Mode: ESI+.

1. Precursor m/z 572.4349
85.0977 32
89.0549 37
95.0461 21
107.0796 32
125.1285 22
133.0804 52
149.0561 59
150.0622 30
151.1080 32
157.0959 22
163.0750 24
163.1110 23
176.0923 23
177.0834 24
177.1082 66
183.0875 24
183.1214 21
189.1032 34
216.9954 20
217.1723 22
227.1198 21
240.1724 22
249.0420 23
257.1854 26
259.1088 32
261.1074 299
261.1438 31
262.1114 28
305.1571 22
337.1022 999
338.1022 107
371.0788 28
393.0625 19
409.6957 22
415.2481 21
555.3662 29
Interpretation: Tentative composition C28H62NO10+. The call may need more than this one scan. Some main peaks are unassigned, so the spectrum may be mixed. Retention 6.4 min.

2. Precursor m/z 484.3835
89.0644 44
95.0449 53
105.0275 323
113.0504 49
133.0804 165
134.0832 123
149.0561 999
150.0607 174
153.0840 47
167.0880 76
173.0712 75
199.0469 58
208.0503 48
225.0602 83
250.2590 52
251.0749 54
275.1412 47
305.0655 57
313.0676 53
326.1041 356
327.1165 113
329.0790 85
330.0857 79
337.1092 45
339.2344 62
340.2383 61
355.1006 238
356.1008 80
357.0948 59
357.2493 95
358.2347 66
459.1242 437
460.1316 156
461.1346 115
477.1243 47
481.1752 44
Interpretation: Tentative composition C24H54NO8+. The call may need more than this one scan. Some main peaks are unassigned, so the spectrum may be mixed. Retention 6.5 min.

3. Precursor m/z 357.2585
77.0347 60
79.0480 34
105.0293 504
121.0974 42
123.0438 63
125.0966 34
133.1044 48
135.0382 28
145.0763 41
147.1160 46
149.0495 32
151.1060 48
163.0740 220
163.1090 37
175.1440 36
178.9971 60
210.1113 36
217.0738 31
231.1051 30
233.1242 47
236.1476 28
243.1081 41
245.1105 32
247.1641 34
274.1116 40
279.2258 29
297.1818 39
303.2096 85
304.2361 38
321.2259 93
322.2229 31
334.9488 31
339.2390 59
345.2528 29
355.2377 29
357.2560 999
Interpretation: Small ions: 147.1160 C11H15+, 123.0438 C7H7O2+. Formula: undetermined. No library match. Retention 6.5 min.

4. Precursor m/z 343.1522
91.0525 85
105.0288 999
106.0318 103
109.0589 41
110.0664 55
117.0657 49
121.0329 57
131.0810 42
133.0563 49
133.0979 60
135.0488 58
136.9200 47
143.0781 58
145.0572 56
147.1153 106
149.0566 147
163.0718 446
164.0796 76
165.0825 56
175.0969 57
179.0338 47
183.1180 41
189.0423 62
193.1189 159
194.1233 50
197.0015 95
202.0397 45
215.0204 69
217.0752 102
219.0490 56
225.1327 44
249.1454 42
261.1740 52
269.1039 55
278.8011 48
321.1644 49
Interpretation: Composition C20H23O5+; not identified further. Some main peaks are unassigned, so the spectrum may be mixed. Retention 6.5 min.

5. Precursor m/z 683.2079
150.0642 50
177.1034 29
180.8921 24
181.1075 23
233.0751 999
234.0787 227
235.0803 50
243.0966 21
291.1901 21
305.2087 23
337.1035 372 C18H18NaO5+
337.6528 25
338.1072 355
339.1048 26
339.2484 25
340.1052 21
351.0835 34
353.0967 688
354.1035 196 C27H14O+•
355.0994 25
355.1740 21
356.2724 21
365.1336 768 C20H22NaO5+
365.1900 23
366.1357 630
367.1391 97
369.0643 66
371.0980 22
387.0769 45
405.0836 62
406.6673 27
459.1775 28
544.1487 21
553.1303 22
609.4106 22
647.2793 22
Interpretation: C36H36NaO12+; most likely C18H18O6 as [2M+Na]+. No structure assigned. Another ion of the same compound would help confirm this. Confidence 0.78. Retention 6.6 min.

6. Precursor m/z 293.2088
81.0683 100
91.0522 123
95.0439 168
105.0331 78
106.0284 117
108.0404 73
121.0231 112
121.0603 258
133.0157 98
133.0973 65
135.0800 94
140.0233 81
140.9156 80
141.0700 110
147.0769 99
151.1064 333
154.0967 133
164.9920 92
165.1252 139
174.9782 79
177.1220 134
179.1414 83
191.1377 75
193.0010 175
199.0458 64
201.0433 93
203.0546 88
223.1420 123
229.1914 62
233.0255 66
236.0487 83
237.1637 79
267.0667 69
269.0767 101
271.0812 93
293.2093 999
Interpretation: Tentative composition C18H29O3+. This scan alone may not settle the call. Some main peaks are unassigned, so the spectrum may be mixed. Retention 6.6 min.

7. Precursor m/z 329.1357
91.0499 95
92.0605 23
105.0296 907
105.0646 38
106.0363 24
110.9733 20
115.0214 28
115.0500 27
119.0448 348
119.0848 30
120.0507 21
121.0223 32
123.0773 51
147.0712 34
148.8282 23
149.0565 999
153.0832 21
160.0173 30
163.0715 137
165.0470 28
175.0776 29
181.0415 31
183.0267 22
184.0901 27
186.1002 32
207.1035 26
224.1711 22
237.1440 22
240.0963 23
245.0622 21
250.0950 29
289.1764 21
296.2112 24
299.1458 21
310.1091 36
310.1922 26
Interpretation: Tentative composition C19H21O5+. This scan alone may not settle the call. Some main peaks are unassigned, so the spectrum may be mixed. Retention 6.7 min.

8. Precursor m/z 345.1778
85.0606 27
91.0496 150 C2H7N2O2+
91.1019 30
105.0300 619 C2H5N2O3+
106.0328 83
119.0455 688 C3H7N2O3+
119.0985 21
120.0495 74
121.0885 29
123.0806 26
133.0564 26
134.1015 27
139.0662 21
149.0582 402
155.0641 21
160.9804 27
161.0923 25
161.9848 27
163.0717 999 C5H11N2O4+ (C14H14 lost)
163.1642 39
164.0759 115
167.1116 34
177.0885 22
185.0631 25
187.2214 23
229.0708 20
243.0691 20
245.1030 20
254.0740 31
261.1031 20
271.1563 22
289.1161 42 C15H17N2O4+ (C4H8 lost)
291.1929 20
307.2037 23
311.1966 21
329.2059 21
Interpretation: Tentative composition C19H25N2O4+. Confidence 0.74. Retention 6.7 min.

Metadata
Organism or sample type: Homo sapiens
Acquired on: maXis
Study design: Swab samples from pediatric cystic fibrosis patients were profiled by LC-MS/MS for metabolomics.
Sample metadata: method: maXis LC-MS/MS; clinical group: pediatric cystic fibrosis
Study: Pediatric CF samples
Repository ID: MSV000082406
